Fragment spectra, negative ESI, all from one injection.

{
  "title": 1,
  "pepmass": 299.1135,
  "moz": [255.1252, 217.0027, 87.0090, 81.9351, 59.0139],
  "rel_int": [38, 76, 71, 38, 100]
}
Best ion formula, uncertain: C14H19O7-. A better scan would help confirm this. The spectrum may be mixed. Retention time: 506 s. CE 30.
Peak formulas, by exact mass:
  87.0090: C3H3O3-
  59.0139: C2H3O2-

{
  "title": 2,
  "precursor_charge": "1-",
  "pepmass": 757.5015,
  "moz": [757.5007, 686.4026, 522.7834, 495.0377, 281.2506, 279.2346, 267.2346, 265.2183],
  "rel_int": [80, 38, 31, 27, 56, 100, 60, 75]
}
Best ion formula, uncertain: C41H74O10P-. A better scan would help confirm this. Retention time: 507 s. CE 30.

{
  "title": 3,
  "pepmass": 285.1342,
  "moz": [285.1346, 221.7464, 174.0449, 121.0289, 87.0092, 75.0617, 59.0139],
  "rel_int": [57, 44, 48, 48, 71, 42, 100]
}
Ion formula C14H21O6-; adduct and structure open. A better scan would help confirm this. The spectrum may be mixed. Retention time: 506 s. CE 30.
Peak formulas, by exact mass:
  285.1346: C14H21O6- (precursor)
  121.0289: C7H5O2-
  87.0092: C3H3O3-
  59.0139: C2H3O2-

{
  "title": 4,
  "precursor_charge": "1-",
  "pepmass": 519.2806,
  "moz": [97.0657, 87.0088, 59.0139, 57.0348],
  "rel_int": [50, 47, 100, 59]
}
Best ion formula, uncertain: C25H43O11-. Another ion of the same compound would help confirm this. The spectrum may be mixed. Retention time: 507 s. CE 30.
Peak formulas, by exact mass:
  97.0657: C6H9O-
  87.0088: C3H3O3-
  59.0139: C2H3O2-
  57.0348: C3H5O-

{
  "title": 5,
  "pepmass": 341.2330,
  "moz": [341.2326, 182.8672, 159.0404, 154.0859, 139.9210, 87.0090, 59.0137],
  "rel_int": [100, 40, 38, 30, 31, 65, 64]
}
Best ion formula, uncertain: C19H33O5-. The spectrum may be mixed. Retention time: 507 s. CE 30.

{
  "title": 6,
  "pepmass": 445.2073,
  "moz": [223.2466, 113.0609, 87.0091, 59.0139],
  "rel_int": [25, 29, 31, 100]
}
Best ion formula, uncertain: C21H33O10-. The spectrum may be mixed. Retention time: 508 s. CE 30.
Peak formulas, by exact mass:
  113.0609: C6H9O2-
  87.0091: C3H3O3-
  59.0139: C2H3O2-

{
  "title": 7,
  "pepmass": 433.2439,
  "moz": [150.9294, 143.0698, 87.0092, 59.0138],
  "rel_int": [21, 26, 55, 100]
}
Best ion formula, uncertain: C21H37O9-. The spectrum may be mixed. Retention time: 507 s. CE 30.
Peak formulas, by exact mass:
  87.0092: C3H3O3-
  59.0138: C2H3O2-

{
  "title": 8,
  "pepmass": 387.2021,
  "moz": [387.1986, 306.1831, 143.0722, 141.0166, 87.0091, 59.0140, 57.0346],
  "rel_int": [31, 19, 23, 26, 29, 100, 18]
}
Best ion formula, uncertain: C19H31O8-. Retention time: 507 s. CE 30.
Peak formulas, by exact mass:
  387.1986: C19H31O8- (precursor)
  306.1831: C18H26O4-•
  143.0722: C7H11O3-
  87.0091: C3H3O3-
  59.0140: C2H3O2-
  57.0346: C3H5O-

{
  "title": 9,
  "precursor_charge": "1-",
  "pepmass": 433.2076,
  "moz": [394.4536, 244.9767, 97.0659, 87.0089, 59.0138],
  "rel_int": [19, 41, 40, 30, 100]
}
Best ion formula, uncertain: C20H33O10-. A better scan would help confirm this. The spectrum may be mixed. Retention time: 507 s. CE 30.
Peak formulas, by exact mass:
  97.0659: C6H9O-
  87.0089: C3H3O3-
  59.0138: C2H3O2-

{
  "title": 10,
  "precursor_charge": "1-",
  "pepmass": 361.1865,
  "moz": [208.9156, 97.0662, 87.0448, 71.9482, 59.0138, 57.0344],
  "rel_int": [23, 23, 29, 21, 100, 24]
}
Best ion formula, uncertain: C17H29O8-. The spectrum may be mixed. Retention time: 508 s. CE 30.
Peak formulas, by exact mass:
  97.0662: C6H9O-
  87.0448: C4H7O2-
  59.0138: C2H3O2-
  57.0344: C3H5O-

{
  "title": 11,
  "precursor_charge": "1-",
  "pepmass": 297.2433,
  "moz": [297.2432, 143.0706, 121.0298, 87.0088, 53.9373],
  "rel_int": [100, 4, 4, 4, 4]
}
Best ion formula, uncertain: C18H33O3-. Retention time: 507 s. CE 30.

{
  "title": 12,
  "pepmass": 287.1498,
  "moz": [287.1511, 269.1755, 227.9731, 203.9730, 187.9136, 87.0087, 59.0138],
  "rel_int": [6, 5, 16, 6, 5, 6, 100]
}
Best ion formula, uncertain: C14H23O6-. The spectrum may be mixed. Retention time: 506 s. CE 30.
Peak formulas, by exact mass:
  287.1511: C14H23O6- (precursor)
  87.0087: C3H3O3-
  59.0138: C2H3O2-

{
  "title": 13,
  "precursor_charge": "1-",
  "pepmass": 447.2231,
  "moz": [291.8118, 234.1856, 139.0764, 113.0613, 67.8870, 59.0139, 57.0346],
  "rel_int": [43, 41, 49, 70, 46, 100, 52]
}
Best ion formula, uncertain: C21H35O10-. Retention time: 508 s. CE 30.
Peak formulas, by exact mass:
  139.0764: C8H11O2-
  113.0613: C6H9O2-
  59.0139: C2H3O2-
  57.0346: C3H5O-

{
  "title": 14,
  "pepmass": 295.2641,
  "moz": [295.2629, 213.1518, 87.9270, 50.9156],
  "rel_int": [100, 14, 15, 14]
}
Best ion formula, uncertain: C19H35O2-. Another ion of the same compound would help confirm this. Retention time: 507 s. CE 30.

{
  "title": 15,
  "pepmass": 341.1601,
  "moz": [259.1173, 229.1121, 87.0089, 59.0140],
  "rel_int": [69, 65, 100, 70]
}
Best ion formula, uncertain: C17H25O7-. The spectrum may be mixed. Retention time: 508 s. CE 30.
Peak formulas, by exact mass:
  87.0089: C3H3O3-
  59.0140: C2H3O2-

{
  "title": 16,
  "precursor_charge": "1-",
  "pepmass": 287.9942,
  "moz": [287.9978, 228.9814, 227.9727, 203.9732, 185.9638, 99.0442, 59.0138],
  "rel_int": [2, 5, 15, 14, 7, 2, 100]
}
Losses from the precursor: C2H4O2 to 227.9727. Tentative formulas, best first: C8H8N3O5P2-, score 0.61. If right, neutral C8H9N3O5P2, [M-H]-. Assuming C8H8N3O5P2-: main product ions: 227.9727 C6H4N3O3P2-, 203.9732 C4H4N3O3P2-, 59.0138 C2H3O2-. Retention time: 507 s. CE 30.

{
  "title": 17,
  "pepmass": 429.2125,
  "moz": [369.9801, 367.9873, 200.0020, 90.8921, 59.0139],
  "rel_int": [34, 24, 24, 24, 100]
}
Best ion formula, uncertain: C21H33O9-. The spectrum may be mixed. Retention time: 506 s. CE 30.

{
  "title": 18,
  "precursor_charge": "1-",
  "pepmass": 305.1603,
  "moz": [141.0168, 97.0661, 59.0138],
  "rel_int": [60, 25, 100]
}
Best ion formula, uncertain: C14H25O7-. A better scan would help confirm this. The spectrum may be mixed. Retention time: 506 s. CE 30.
Peak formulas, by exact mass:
  97.0661: C6H9O-
  59.0138: C2H3O2-

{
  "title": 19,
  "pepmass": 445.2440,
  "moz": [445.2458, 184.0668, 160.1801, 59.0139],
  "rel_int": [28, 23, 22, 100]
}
Best ion formula, uncertain: C22H37O9-. A better scan would help confirm this. The spectrum may be mixed. Retention time: 506 s. CE 30.
Peak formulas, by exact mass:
  445.2458: C22H37O9- (precursor)
  59.0139: C2H3O2-

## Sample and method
Source: Caenorhabditis elegans
Mass spectrometer: Thermo Orbitrap ID-X Tribrid
Medium: NGM plates with OP50, 51 mM NaCl
Material: whole worms (day 1 adults)
Method: negative mode lipidomics, C18
Time: day 1 adult
Genotype: osm-8(dr170) mutant
Run details: sample source: C.Elegans tissue
Study: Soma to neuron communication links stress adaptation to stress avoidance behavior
